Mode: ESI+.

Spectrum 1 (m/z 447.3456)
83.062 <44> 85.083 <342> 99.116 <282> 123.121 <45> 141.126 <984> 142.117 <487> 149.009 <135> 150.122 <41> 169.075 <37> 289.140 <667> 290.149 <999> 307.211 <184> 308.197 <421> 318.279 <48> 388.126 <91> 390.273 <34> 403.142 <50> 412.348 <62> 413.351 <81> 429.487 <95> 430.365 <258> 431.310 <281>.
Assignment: Tentative composition C28H47O4+. Retention 1946 s.

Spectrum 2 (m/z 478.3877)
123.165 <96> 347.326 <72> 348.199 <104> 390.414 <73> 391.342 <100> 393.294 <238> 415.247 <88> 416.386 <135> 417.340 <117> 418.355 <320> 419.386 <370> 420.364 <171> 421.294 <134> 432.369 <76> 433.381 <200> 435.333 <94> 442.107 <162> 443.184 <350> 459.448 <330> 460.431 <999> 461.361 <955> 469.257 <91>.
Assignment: Tentative composition C29H52NO4+. A better scan would help confirm this. Retention 1822 s.

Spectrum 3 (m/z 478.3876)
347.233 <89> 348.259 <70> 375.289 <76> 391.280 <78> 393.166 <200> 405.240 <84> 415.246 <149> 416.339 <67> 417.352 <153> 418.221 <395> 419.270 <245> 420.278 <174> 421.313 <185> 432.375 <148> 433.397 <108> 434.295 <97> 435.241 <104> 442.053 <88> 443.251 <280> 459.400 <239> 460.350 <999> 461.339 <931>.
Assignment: Tentative composition C29H52NO4+. A better scan would help confirm this. Retention 1936 s.

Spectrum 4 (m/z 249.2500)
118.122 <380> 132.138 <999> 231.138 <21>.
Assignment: No confident match or formula. Retention 1959 s.

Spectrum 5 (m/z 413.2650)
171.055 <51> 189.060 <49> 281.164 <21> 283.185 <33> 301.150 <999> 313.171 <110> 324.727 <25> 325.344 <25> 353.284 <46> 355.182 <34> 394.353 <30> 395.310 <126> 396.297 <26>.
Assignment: Tentative composition C24H38NaO4+. A better scan would help confirm this. Retention 1945 s.

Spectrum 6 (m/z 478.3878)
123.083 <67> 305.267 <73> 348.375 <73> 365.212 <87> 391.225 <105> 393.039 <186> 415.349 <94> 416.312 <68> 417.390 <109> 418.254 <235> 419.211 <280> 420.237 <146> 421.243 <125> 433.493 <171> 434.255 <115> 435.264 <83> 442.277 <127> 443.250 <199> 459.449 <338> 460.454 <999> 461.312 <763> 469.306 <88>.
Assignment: Tentative composition C29H52NO4+. A better scan would help confirm this. Some main peaks are unassigned, so the spectrum may be mixed. Retention 1864 s.

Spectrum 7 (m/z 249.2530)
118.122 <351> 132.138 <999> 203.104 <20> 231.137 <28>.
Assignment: Small ions: 132.138 C7H18NO+, 118.122 C6H16NO+. Retention 1892 s.

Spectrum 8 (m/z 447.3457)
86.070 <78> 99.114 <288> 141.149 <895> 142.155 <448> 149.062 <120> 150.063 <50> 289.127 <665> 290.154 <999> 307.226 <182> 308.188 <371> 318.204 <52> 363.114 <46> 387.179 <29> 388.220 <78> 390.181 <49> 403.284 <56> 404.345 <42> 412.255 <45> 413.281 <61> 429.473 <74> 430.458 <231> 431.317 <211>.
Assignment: Tentative composition C28H47O4+. A better scan would help confirm this. Some main peaks are unassigned, so the spectrum may be mixed. Retention 1905 s.

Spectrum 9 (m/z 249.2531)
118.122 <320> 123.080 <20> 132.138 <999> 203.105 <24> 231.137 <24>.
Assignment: Small ions: 132.138 C7H18NO+, 118.122 C6H16NO+. Retention 1846 s.

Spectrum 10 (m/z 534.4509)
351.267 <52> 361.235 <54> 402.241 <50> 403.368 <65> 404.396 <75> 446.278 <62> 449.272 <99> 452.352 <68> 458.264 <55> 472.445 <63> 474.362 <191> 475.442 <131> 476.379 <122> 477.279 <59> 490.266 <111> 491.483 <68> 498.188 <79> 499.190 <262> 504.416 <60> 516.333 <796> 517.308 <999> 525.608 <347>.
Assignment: Tentative composition C33H60NO4+. A better scan would help confirm this. Some main peaks are unassigned, so the spectrum may be mixed. Retention 1816 s.

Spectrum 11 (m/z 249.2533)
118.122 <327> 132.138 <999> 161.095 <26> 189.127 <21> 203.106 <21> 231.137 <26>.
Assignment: Small ions: 132.138 C7H18NO+, 118.122 C6H16NO+. Retention 1921 s.

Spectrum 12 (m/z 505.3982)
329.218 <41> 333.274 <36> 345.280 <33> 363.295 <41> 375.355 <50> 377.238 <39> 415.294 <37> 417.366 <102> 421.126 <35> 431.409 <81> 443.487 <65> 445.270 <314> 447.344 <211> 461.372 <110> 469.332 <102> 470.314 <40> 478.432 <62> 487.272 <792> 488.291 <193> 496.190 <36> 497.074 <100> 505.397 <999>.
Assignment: Tentative composition C30H53N2O4+. A better scan would help confirm this. Retention 1830 s.

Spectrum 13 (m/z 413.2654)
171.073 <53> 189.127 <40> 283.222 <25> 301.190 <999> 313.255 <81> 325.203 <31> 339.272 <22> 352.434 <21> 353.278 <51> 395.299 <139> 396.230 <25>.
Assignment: Likely formula C24H38O4 ([M+Na]+, ion C24H38NaO4+). Likely class: Benzene and substituted derivatives. This ion alone may not settle the call. (p = 0.74). Retention 1972 s.

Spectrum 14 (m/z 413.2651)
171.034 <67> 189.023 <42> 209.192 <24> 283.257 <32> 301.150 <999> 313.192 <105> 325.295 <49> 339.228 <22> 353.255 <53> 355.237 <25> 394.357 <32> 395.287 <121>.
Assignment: Tentative composition C24H38NaO4+. A better scan would help confirm this. Retention 1833 s.

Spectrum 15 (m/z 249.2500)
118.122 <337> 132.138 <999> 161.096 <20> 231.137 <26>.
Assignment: Not annotated. Retention 1933 s.

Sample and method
Mass spectrometer: LTQ Velos ETD
Method: LC-MS/MS lipidomics, positive mode
Run type: blank
Title: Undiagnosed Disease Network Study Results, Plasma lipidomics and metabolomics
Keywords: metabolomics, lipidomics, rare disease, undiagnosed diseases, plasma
